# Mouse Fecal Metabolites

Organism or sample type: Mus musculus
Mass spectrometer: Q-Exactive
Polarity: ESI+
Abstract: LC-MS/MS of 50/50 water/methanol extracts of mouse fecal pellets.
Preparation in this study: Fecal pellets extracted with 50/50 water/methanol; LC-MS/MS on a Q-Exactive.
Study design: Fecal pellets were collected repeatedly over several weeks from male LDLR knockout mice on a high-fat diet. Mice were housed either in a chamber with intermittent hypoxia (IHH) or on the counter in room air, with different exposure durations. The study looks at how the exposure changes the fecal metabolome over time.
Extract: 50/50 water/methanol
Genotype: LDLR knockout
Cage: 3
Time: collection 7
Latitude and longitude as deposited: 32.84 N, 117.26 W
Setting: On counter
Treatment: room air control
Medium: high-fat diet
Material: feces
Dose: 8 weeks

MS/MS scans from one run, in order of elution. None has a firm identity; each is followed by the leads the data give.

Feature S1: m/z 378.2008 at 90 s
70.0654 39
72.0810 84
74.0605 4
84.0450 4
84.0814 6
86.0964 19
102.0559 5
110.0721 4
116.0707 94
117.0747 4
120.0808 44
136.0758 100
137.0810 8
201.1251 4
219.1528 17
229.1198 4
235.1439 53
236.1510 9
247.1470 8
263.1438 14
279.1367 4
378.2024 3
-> Tentatively Tyr-Val-Pro, CC(C)C(NC(=O)C(N)Cc1ccc(O)cc1)C(=O)N1CCCC1C(=O)O or a related isomer (C19H27N3O5, [M+H]+). Likely class: Carboxylic acids and derivatives.
Chance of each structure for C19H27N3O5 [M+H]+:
- 0.27 Val-Tyr-Pro, CC(C)C(N)C(=O)NC(Cc1ccc(O)cc1)C(=O)N1CCCC1C(=O)O
- 0.20 Tyr-Val-Pro, CC(C)C(NC(=O)C(N)Cc1ccc(O)cc1)C(=O)N1CCCC1C(=O)O
- 0.53 other
Peaks:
- 70.0654 C4H8N+
- 72.0810 C4H10N+
- 84.0450 C4H6NO+
- 84.0814 C5H10N+
- 86.0964 C5H12N+
- 102.0559 C4H8NO2+
- 116.0707 C5H10NO2+
- 120.0808 C8H10N+
- 136.0758 C8H10NO+
- 235.1439 C13H19N2O2+ (loss of C6H9NO3)
- 236.1510 C10H22NO5+ (loss of C9H6N2)
- 378.2024 C19H28N3O5+ (precursor)

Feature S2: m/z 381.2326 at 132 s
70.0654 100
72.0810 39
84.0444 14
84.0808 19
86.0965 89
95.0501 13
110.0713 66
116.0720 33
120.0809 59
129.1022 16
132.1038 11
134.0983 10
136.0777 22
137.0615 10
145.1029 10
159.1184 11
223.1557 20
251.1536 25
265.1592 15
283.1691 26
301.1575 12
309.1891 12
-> By mass alone: 120.0809 C8H10N+, 95.0501 C6H7O+, 86.0965 C5H12N+, 84.0808 C5H10N+, 84.0444 C4H6NO+, 72.0810 C4H10N+, 70.0654 C4H8N+. Often a marker: 120.0809 (phenylalanine immonium), 86.0965 (leucine or isoleucine immonium), 84.0808 (lysine or pipecolate immonium); isomers are possible.

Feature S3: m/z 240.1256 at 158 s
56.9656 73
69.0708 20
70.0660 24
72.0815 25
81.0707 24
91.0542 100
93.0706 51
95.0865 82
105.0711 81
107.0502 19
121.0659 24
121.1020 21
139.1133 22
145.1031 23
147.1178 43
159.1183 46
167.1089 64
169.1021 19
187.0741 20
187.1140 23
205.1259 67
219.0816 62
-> Formula candidates: C12H19ClN3+, score 0.09. By mass alone: 169.1021 C13H13+, 147.1178 C11H15+, 121.1020 C9H13+, 121.0659 C8H9O+, 107.0502 C7H7O+, 105.0711 C8H9+, 95.0865 C7H11+, 93.0706 C7H9+, 91.0542 C7H7+, 81.0707 C6H9+, 72.0815 C4H10N+, 70.0660 C4H8N+, 69.0708 C5H9+. Often a marker: 91.0542 (benzyl or tropylium), 70.0660 (proline immonium); isomers are possible.

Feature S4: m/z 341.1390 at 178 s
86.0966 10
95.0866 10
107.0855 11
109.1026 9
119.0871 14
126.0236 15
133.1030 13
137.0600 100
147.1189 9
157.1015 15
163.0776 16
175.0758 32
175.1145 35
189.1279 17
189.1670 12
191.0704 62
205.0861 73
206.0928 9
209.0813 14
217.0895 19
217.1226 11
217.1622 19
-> Ion formula probably C20H21O5+.
Peaks:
- 95.0866 C7H11+
- 107.0855 C8H11+
- 137.0600 C8H9O2+
- 157.1015 C12H13+ (loss of C8H8O5)
- 175.0758 C11H11O2+ (loss of C9H10O3)
- 189.1279 C13H17O+ (loss of C7H4O4)
- 191.0704 C11H11O3+ (loss of C9H10O2)
- 205.0861 C12H13O3+ (loss of C8H8O2)
- 209.0813 C11H13O4+ (loss of C9H8O)
- 217.1226 C14H17O2+ (loss of C6H4O3)

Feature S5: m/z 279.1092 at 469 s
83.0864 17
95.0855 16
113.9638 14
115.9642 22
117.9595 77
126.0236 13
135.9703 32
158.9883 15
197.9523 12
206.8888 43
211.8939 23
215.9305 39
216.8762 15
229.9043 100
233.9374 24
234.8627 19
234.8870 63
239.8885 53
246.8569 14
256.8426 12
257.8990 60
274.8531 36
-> By mass alone: 95.0855 C7H11+, 83.0864 C6H11+.
